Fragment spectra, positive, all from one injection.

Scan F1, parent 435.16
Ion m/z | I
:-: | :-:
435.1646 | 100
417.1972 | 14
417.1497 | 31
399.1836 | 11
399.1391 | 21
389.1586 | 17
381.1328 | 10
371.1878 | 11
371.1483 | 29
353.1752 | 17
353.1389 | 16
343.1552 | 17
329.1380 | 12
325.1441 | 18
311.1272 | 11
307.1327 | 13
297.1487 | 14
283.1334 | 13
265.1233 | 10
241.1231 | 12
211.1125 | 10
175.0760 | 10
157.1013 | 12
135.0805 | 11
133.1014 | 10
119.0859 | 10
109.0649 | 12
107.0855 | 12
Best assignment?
Likely calcium adduct ion: CaC17H33NO7S+. Confidence 0.50. Observed at 310 s.

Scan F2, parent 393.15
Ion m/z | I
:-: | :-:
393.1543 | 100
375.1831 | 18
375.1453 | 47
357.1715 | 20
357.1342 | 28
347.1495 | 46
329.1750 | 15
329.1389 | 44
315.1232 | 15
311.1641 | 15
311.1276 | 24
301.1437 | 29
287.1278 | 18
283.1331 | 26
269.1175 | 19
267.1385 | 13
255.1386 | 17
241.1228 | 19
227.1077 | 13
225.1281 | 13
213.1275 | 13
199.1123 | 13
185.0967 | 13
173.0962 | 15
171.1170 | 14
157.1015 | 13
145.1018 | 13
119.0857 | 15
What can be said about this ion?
Likely calcium adduct ion: CaC15H31NO6S+. Confidence 0.52. Observed at 311 s.

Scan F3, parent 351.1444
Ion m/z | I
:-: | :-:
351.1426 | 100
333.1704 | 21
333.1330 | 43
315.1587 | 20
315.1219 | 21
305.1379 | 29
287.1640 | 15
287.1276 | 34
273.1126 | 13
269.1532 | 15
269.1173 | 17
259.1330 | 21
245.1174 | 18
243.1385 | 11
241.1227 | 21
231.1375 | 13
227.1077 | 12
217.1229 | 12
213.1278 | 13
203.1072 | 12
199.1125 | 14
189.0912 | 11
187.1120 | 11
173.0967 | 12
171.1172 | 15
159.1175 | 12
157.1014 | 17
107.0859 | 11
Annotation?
Small ions: 171.1172 C13H15+, 159.1175 C12H15+, 107.0859 C8H11+. No confident formula. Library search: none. Observed at 315 s.

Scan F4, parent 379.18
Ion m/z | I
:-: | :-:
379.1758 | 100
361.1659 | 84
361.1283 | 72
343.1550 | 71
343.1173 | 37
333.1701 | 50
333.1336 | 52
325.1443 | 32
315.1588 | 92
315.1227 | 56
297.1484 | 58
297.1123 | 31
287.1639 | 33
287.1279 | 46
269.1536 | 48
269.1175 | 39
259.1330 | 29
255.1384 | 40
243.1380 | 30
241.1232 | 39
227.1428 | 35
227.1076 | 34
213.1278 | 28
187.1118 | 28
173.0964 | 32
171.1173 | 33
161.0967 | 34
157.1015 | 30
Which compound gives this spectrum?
Likely calcium adduct ion: CaC16H34NO4Cl+. Confidence 0.55. Observed at 315 s.

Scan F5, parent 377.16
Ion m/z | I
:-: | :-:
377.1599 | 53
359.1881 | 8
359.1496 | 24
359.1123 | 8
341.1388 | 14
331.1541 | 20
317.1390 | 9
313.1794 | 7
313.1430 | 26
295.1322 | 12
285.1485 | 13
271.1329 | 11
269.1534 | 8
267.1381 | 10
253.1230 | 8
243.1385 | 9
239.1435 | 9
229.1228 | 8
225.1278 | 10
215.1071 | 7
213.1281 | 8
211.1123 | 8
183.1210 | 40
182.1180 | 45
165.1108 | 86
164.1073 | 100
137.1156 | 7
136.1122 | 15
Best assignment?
Small ions: 164.1073 C10H14NO+, 136.1122 C9H14N+. No confident formula. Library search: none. Observed at 315 s.

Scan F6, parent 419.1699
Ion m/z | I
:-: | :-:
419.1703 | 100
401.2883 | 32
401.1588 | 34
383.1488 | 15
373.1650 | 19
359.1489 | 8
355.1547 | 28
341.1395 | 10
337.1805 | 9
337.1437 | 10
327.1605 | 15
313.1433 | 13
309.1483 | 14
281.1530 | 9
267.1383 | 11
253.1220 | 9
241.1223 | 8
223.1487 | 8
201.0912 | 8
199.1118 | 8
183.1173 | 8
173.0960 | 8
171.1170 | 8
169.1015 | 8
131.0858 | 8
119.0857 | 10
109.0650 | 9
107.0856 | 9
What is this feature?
Small ions: 171.1170 C13H15+, 169.1015 C13H13+, 131.0858 C10H11+, 119.0857 C9H11+, 109.0650 C7H9O+, 107.0856 C8H11+. No confident formula. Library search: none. Observed at 317 s.

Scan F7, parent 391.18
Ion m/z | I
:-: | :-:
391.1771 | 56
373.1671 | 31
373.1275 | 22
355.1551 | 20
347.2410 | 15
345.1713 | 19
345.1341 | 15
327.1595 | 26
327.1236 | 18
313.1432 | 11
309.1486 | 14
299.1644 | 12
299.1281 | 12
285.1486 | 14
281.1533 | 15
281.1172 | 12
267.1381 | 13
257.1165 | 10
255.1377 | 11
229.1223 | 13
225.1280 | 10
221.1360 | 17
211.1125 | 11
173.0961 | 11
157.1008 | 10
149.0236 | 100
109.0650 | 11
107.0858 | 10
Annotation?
Small ions: 109.0650 C7H9O+, 107.0858 C8H11+. No confident formula. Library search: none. Observed at 317 s.

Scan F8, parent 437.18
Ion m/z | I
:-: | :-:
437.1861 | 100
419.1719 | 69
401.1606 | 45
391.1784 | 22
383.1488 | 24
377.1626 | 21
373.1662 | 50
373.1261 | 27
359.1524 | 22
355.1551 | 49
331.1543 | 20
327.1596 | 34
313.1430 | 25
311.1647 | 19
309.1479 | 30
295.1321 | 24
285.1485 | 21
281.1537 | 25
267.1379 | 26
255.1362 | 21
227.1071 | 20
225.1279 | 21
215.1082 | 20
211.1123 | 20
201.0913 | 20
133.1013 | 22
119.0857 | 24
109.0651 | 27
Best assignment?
Small ions: 133.1013 C10H13+, 119.0857 C9H11+, 109.0651 C7H9O+. No confident formula. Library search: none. Observed at 319 s.

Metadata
Source given for the study: environmental samples
MS platform: Q Exactive
Study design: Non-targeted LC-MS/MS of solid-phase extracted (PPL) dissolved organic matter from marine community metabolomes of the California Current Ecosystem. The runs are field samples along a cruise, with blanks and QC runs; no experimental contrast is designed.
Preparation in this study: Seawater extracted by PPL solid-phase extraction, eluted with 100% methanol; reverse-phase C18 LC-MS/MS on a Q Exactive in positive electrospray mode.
This injection: extract: PPL solid-phase extraction, methanol elution; method: C18 reverse phase, positive ESI, Q Exactive; material: seawater dissolved organic matter
Data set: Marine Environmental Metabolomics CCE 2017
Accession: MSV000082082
